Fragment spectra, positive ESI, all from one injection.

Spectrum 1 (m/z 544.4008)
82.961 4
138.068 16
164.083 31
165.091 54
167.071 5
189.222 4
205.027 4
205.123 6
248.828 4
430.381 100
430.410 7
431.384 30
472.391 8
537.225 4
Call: Low-mass fragments fit 165.091 C10H13O2+. Formula candidates: C33H54NO5+ 0.12. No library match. It comes off at 479 s.

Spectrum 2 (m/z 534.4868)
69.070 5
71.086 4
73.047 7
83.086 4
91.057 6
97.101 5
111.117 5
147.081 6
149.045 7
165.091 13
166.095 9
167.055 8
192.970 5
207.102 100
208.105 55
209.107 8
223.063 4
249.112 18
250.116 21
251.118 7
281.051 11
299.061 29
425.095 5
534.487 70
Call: Low-mass fragments fit 165.091 C10H13O2+, 149.045 C5H9O5+, 97.101 C7H13+. Formula: undetermined. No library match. It comes off at 439 s.

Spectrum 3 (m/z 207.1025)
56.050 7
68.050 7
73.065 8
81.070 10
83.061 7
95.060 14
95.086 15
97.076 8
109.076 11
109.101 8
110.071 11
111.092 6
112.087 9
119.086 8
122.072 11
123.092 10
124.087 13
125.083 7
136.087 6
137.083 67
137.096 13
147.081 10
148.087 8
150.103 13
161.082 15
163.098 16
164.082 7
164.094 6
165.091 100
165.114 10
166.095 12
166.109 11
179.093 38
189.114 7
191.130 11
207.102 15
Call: Precursor loses C2H2O to 165.091, C2H4O2 to 147.081. Low-mass fragments fit 165.091 C10H13O2+, 150.103 C8H12N3+, 148.087 C8H10N3+, 137.096 C9H13O+, 136.087 C7H10N3+, 119.086 C9H11+, 112.087 C5H10N3+, 111.092 C6H11N2+, 109.101 C8H13+, 97.076 C5H9N2+, 95.086 C7H11+, 83.061 C4H7N2+, 81.070 C6H9+, 73.065 C4H9O+, 68.050 C4H6N+, 56.050 C3H6N+. Formula: undetermined. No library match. It comes off at 481 s.

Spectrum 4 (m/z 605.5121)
59.050 9 C3H7O+
67.055 4 C5H7+
81.070 8 C6H9+
222.847 4
255.232 4 C16H31O2+
323.256 100 C18H36NaO3+
324.259 22
393.464 4
520.568 4
605.512 57 C36H70NaO5+ precursor
Call: C36H70NaO5+; most likely C36H70O5 as [M+Na]+. No structure assigned. This ion alone may not settle the call. It comes off at 459 s.

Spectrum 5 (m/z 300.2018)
55.055 5 C4H7+
57.070 19 C4H9+
57.910 5
67.055 9 C5H7+
69.070 11 C5H9+
71.086 13 C5H11+
72.995 6
81.070 14 C6H9+
83.086 10 C6H11+
89.060 100 C4H9O2+
95.086 11 C7H11+
97.101 12 C7H13+
107.086 8 C8H11+
109.101 7 C8H13+
123.117 8 C9H15+
126.048 7
133.086 50 C6H13O3+
141.128 12 C9H17O+
154.011 7
157.868 6
164.921 11
170.938 6
177.113 8
209.227 7
218.070 6
240.076 7
271.229 7
272.836 9
283.175 36 C12H27O7+ (loss of NH3)
Call: Tentative composition C12H30NO7+. It comes off at 587 s.
Structure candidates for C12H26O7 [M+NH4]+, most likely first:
  0.26 Hexaethylene glycol, OCCOCCOCCOCCOCCOCCO
  0.74 none of these

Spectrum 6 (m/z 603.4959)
59.050 6 C3H7O+
91.889 5
255.232 5 C16H31O2+
321.240 100 C18H34NaO3+
322.243 20
603.496 38 C36H68NaO5+ precursor
Call: C36H68NaO5+; most likely C36H68O5 as [M+Na]+. No structure assigned. It comes off at 453 s.
Structure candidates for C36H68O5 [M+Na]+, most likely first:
  0.07 [(Z,12R)-12-hydroxyoctadec-9-enoyl] 12-hydroxyoctadecanoate, CCCCCCC(O)CC=CCCCCCCCC(=O)OC(=O)CCCCCCCCCCC(O)CCCCCC
  0.06 12-[(Z,12R)-12-hydroxyoctadec-9-enoyl]oxyoctadecanoic acid, CCCCCCC(O)CC=CCCCCCCCC(=O)OC(CCCCCC)CCCCCCCCCCC(=O)O
  0.87 none of these

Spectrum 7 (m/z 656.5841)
55.055 7 C4H7+
57.070 5 C4H9+
67.055 16 C5H7+
69.070 8 C5H9+
71.086 8 C5H11+
81.070 21 C6H9+
83.086 6 C6H11+
85.101 5 C6H13+
89.060 7
93.070 5 C7H9+
95.086 24 C7H11+
109.102 12 C8H13+
118.880 5
130.132 5
184.060 5 C8H10NO4+
196.053 4
292.702 5
301.284 6
307.263 100 C20H35O2+
308.266 29
351.986 6
467.136 5
613.174 6
620.975 5
Call: Tentative composition C39H78NO6+. It comes off at 489 s.

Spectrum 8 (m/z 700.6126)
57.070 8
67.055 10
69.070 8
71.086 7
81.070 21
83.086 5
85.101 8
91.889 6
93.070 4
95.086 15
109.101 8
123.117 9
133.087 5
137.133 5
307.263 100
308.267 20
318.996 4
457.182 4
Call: Low-mass fragments fit 123.117 C9H15+, 109.101 C8H13+, 95.086 C7H11+, 85.101 C6H13+, 83.086 C6H11+, 81.070 C6H9+, 71.086 C5H11+, 69.070 C5H9+, 67.055 C5H7+, 57.070 C4H9+. Formula: undetermined. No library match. It comes off at 474 s.

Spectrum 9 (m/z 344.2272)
51.989 5
57.028 5
64.978 7
69.054 7
79.053 5 C6H7+
87.044 6 C4H7O2+
89.060 100 C4H9O2+
89.991 5
90.977 49
99.044 8 C5H7O2+
105.034 9 C7H5O+
115.076 9 C6H11O2+
125.090 5
133.086 56 C6H13O3+
162.906 7
163.076 9 C10H11O2+
177.113 7 C8H17O4+
327.203 14 C14H31O8+ (loss of NH3)
Call: [M+NH4]+ of C14H30O8; best candidate, uncertain: heptaethylene glycol, OCCOCCOCCOCCOCCOCCOCCO. Likely class: Organooxygen compounds. It comes off at 411 s.
Structure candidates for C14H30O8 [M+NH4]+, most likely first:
  0.58 heptaethylene glycol, OCCOCCOCCOCCOCCOCCOCCO
  0.42 none of these

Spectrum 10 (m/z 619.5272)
65.022 4
69.052 4
79.872 5
91.889 12
95.086 6 C7H11+
107.086 6 C8H11+
158.938 6
196.126 5
247.104 7
265.984 6
269.248 9 C17H33O2+
287.355 6
289.945 7
319.262 7 C19H36NaO2+
323.256 100 C18H36NaO3+
324.259 29
392.443 8
433.805 7
448.654 6
460.241 6
619.527 56 C37H72NaO5+ precursor
Call: Tentatively (18-methoxy-18-oxooctadecan-7-yl) 12-hydroxyoctadecanoate, CCCCCCC(O)CCCCCCCCCCC(=O)OC(CCCCCC)CCCCCCCCCCC(=O)OC or a related isomer (C37H72O5, [M+Na]+). Likely class: Fatty Acyls. This ion alone may not settle the call. It comes off at 472 s.

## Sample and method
Mass spectrometer: Q Exactive
Study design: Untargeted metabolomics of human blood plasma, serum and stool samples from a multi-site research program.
Run type: blank
Dataset: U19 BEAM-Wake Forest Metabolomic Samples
